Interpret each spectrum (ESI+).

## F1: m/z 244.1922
(226.184, 100.0) C13H24NO2+,
(142.160, 19.4) C9H20N+,
(229.130, 16.4),
(163.144, 9.2),
(227.185, 9.0),
(180.174, 8.6) C12H22N+,
(200.148, 7.4),
(82.100, 6.9),
(202.092, 5.8),
(198.186, 5.4) C12H24NO+,
(97.106, 5.3),
(76.024, 4.9),
(185.036, 4.9),
(228.239, 4.8),
(164.982, 4.4),
(198.158, 4.4),
(83.085, 4.1) C6H11+,
(155.977, 4.1),
(185.127, 4.1),
(129.051, 3.9),
(175.125, 3.9),
(128.109, 3.6),
(175.032, 3.5),
(129.090, 3.3),
(164.969, 3.3),
(213.046, 3.3),
(208.170, 3.1),
(242.279, 3.1)
ID: Likely formula C13H25NO3 ([M+H]+, ion C13H26NO3+). Estimated probability 0.82. RT = 2.7 min.
Ranked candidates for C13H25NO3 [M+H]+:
- N-Undecanoylglycine, CCCCCCCCCCC(=O)NCC(=O)O, p=15%
- something else, p=85%

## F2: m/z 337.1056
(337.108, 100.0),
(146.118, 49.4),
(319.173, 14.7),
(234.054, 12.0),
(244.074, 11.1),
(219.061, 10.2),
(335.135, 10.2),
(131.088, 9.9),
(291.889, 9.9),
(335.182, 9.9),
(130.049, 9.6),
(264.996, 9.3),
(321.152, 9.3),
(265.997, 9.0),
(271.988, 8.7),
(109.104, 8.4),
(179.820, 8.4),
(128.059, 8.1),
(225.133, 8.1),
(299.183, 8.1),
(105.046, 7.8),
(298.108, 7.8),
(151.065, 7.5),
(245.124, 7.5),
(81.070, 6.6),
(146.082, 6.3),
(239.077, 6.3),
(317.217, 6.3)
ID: Candidate ion formulas, none certain: C15H17N2O7+ 0.09. Low-mass fragments fit 146.082 C6H12NO3+. RT = 2.5 min

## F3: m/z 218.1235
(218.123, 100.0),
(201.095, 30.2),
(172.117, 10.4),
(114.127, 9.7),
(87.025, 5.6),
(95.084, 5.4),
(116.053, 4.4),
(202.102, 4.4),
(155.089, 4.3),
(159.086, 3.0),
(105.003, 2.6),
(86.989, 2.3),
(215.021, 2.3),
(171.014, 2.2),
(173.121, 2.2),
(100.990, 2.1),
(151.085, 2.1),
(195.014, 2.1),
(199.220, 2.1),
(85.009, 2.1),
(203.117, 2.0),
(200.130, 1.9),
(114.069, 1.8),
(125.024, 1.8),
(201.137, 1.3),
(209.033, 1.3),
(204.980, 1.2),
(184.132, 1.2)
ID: Candidate ion formulas, none certain: C10H20NO2S+ 0.68. Top candidate: [M+H]+ of C10H19NO2S. Under C10H20NO2S+: fragment formulas: 201.095 C10H17O2S+, 172.117 C9H18NS+, 159.086 C8H15OS+, 155.089 C9H15S+, 116.053 C5H10NS+, 114.127 C7H16N+, 86.989 C3H3OS+. Neutral losses: CH2O2 to 172.117. RT = 2.3 min

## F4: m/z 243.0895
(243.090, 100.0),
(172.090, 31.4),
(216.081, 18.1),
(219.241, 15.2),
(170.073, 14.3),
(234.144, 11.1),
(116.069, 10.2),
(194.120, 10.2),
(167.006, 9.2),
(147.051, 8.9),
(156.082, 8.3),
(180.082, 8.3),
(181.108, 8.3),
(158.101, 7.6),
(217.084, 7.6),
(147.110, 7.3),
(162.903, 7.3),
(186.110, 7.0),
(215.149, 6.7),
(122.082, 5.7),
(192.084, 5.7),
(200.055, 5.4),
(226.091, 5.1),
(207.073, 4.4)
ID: Tentatively lumichrome, Cc1cc2nc3[nH]c(=O)[nH]c(=O)c3nc2cc1C (C12H10N4O2, [M+H]+). RT = 2.2 min

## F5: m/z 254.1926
(254.192, 100.0) precursor,
(224.146, 43.2) C16H18N+,
(225.148, 7.6),
(210.131, 7.3) C15H16N+,
(82.061, 3.5),
(203.019, 3.5),
(151.147, 3.1),
(181.081, 3.1),
(184.922, 3.0),
(151.094, 2.7),
(217.076, 2.7),
(133.100, 2.6) C10H13+,
(212.145, 2.5) C15H18N+,
(187.050, 2.4),
(139.952, 2.2),
(209.122, 2.2),
(222.134, 2.2),
(196.112, 2.0) C14H14N+,
(207.042, 2.0),
(222.027, 1.5)
ID: Tentative composition C18H24N+. This scan alone may not settle the call. Estimated probability 0.75. RT = 2.6 min

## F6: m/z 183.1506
(183.149, 100.0) precursor,
(156.140, 87.6) C9H18NO+,
(159.970, 26.6),
(141.960, 11.0),
(161.106, 6.4),
(170.029, 6.2),
(113.966, 3.9),
(90.949, 3.7),
(143.032, 3.7),
(157.145, 3.0),
(81.072, 2.7),
(139.110, 2.7),
(142.964, 2.7)
ID: Likely formula C10H18N2O ([M+H]+, ion C10H19N2O+). This scan alone may not settle the call. Estimated probability 0.91. RT = 2.4 min

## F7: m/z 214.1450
(214.145, 100.0) precursor,
(168.139, 86.1) C10H18NO+,
(172.129, 15.7),
(143.999, 12.9),
(151.941, 7.9),
(156.106, 7.9),
(149.097, 7.2) C10H13O+,
(112.071, 6.7),
(161.986, 6.0),
(109.105, 5.8),
(191.050, 5.8),
(165.991, 5.5),
(192.972, 5.3),
(126.072, 5.1),
(201.039, 5.1),
(173.138, 4.8),
(143.086, 4.6) C11H11+,
(154.121, 4.6),
(126.095, 4.4),
(110.908, 4.2),
(169.128, 4.2),
(127.133, 3.9),
(150.131, 3.7)
ID: Tentative composition C11H20NO3+. Estimated probability 0.72. RT = 2.5 min

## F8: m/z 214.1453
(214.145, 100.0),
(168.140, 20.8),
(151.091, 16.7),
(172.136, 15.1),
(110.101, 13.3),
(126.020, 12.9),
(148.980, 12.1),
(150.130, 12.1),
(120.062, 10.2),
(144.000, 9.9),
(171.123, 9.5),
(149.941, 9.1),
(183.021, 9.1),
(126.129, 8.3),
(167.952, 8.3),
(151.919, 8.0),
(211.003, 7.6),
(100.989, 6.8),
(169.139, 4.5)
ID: Tentative composition C11H20NO3+. RT = 2.5 min

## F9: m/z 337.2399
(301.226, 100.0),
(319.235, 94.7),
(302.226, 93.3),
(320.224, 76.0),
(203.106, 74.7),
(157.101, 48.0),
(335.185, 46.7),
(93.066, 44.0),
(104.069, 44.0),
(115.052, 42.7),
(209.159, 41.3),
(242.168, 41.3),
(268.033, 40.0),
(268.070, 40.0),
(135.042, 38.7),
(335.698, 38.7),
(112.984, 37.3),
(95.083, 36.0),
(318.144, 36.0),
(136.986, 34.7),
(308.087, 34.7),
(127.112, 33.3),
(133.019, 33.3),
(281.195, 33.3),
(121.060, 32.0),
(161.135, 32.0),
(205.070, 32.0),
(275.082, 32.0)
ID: Composition C20H33O4+; not identified further. This scan alone may not settle the call. Some main peaks are unassigned, so the spectrum may be mixed. RT = 2.7 min

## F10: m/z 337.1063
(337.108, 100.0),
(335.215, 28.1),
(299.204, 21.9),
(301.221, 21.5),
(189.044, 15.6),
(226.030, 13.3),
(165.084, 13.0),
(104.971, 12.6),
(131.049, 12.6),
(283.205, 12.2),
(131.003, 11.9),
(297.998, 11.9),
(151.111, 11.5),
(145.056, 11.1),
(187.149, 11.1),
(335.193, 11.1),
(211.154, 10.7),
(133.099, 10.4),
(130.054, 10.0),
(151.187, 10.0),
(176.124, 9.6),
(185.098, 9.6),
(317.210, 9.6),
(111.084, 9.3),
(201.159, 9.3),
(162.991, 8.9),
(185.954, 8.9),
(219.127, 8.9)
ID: Composition C18H18NaO5+; not identified further. This ion alone may not settle the call. Some main peaks are unassigned, so the spectrum may be mixed. RT = 2.6 min

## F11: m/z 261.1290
(261.129, 100.0) precursor,
(158.101, 24.3) C8H16NS+,
(158.118, 12.1) C8H16NO2+,
(244.101, 10.9) C11H18NO3S+,
(132.012, 4.8) C4H6NO2S+,
(159.103, 4.0),
(162.025, 3.9) C5H8NO3S+,
(116.054, 3.5) C5H10NS+,
(100.111, 3.4),
(112.039, 3.3) C5H6NO2+,
(115.058, 2.8) C6H11S+,
(144.010, 2.4),
(86.007, 2.1) C3H4NS+,
(84.045, 2.1) C4H6NO+,
(116.016, 1.9) C4H6NOS+,
(130.051, 1.9) C5H8NO3+,
(159.125, 1.6),
(82.075, 1.6),
(245.096, 1.5) C10H17N2O3S+,
(174.023, 1.3) C6H8NO3S+,
(83.090, 1.3),
(193.002, 1.3),
(160.984, 1.2),
(123.091, 1.2) C7H11N2+,
(112.120, 1.1),
(113.065, 1.1),
(141.072, 1.1) C11H9+,
(81.070, 1.1) C6H9+
ID: [M+H]+ of C11H20N2O3S; a weak lead is 2-[(2-pentyl-1,3-thiazolidine-4-carbonyl)amino]acetic acid, CCCCCC1NC(C(=O)NCC(=O)O)CS1 or something close to it. Likely class: Carboxylic acids and derivatives. Estimated probability 0.62. RT = 2.3 min.
Ranked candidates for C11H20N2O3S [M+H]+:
- 2-[(2-pentyl-1,3-thiazolidine-4-carbonyl)amino]acetic acid, CCCCCC1NC(C(=O)NCC(=O)O)CS1, p=62%
- something else, p=38%

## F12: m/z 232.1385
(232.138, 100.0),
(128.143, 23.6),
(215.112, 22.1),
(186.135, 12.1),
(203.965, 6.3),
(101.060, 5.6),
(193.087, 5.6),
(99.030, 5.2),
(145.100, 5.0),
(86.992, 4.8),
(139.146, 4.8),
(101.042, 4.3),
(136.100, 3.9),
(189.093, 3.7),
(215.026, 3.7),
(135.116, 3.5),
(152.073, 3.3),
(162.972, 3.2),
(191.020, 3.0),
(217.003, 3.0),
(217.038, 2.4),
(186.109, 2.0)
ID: Neutral losses: NH3 to 215.112. Low-mass fragments fit 128.143 C8H18N+. RT = 2.5 min

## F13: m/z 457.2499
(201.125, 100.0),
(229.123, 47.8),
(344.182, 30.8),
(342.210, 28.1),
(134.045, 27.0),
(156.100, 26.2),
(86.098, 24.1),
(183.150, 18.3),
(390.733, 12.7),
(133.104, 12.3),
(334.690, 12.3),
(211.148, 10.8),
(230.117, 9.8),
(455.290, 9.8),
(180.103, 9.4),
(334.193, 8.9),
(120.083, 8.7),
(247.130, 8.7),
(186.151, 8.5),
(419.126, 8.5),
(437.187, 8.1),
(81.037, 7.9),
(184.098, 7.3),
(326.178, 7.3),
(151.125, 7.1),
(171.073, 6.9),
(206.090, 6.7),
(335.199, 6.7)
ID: Low-mass fragments fit 151.125 C9H15N2+, 86.098 C5H12N+. Commonly read as 86.098 (leucine or isoleucine immonium), though other structures fit. RT = 2.3 min

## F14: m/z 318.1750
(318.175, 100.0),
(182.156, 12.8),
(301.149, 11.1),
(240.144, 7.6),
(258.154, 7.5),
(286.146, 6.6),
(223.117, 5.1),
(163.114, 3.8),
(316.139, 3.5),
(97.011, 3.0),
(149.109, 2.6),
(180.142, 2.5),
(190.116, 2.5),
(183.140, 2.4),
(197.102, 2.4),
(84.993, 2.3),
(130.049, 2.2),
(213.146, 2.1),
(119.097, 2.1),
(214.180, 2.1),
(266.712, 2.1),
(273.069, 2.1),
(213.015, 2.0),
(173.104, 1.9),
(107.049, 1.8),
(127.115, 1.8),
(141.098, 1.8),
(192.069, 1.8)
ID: Candidate ion formulas, none certain: C15H28NO4S+ 0.77. Top candidate: [M+H]+ of C15H27NO4S. Under C15H28NO4S+: fragment formulas: 301.149 C15H25O4S+, 286.146 C14H24NO3S+, 258.154 C13H24NO2S+, 240.144 C13H22NOS+, 223.117 C13H19OS+, 214.180 C12H24NO2+, 197.102 C11H17OS+, 192.069 C7H14NO3S+, 183.140 C11H19O2+, 182.156 C11H20NO+, 163.114 C11H15O+, 107.049 C7H7O+, 97.011 C5H5S+, 84.993 C3HO3+. Neutral losses: NH3 to 301.149, C2H4O2 to 258.154. RT = 2.6 min

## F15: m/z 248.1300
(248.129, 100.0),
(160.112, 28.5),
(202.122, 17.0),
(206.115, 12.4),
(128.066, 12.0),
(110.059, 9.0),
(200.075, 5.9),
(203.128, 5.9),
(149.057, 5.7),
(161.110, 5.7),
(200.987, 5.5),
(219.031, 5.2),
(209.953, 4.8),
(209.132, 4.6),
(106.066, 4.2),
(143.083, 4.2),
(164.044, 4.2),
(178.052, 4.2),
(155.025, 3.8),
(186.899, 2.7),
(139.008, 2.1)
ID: Tentative composition C14H18NO3+. RT = 2.6 min

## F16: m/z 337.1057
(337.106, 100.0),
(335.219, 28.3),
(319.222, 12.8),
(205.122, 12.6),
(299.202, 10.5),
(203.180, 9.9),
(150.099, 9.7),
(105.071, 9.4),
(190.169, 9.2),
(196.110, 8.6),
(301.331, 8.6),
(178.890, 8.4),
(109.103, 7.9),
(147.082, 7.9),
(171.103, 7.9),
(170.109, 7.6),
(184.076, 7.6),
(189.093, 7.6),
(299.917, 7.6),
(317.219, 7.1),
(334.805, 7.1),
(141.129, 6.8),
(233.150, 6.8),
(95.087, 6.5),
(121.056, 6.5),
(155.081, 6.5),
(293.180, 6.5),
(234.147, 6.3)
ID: Tentative composition C18H18NaO5+. This ion alone may not settle the call. RT = 2.7 min

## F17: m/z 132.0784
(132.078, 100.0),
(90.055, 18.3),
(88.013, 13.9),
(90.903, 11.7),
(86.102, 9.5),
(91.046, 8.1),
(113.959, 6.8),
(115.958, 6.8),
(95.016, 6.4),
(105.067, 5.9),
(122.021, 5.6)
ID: Tentative composition C4H10N3O2+. This scan alone may not settle the call. RT = 2.4 min

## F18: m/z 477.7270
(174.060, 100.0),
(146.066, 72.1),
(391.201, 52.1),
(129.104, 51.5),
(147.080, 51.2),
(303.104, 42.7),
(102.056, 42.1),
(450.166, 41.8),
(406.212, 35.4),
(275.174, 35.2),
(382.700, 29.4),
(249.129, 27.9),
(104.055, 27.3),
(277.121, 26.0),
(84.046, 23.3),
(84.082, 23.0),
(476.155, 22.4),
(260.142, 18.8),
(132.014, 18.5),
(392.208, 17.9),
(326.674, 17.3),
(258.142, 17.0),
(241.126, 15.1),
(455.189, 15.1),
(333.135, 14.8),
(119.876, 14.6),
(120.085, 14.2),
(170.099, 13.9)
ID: Low-mass fragments fit 102.056 C4H8NO2+, 84.082 C5H10N+, 84.046 C4H6NO+. Commonly read as 84.082 (lysine or pipecolate immonium), 84.046 (glutamate or glutamine fragment), though other structures fit. RT = 2.2 min

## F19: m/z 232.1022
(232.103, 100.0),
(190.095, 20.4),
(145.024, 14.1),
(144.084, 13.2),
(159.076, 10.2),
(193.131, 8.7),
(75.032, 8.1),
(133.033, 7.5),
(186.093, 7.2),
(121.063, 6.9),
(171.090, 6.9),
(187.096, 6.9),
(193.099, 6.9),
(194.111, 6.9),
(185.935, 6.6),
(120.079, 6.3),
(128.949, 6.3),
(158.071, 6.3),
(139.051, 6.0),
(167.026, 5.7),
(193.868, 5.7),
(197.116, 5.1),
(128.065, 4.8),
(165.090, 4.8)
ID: Tentative composition C10H18NO3S+. This scan alone may not settle the call. RT = 2.3 min

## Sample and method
Species: Mus musculus
MS platform: maXis
Study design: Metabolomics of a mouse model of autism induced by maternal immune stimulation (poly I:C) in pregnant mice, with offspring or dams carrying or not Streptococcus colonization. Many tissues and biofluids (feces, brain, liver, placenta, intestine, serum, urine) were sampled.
Treatment: saline, Streptococcus
Material: brain
Project: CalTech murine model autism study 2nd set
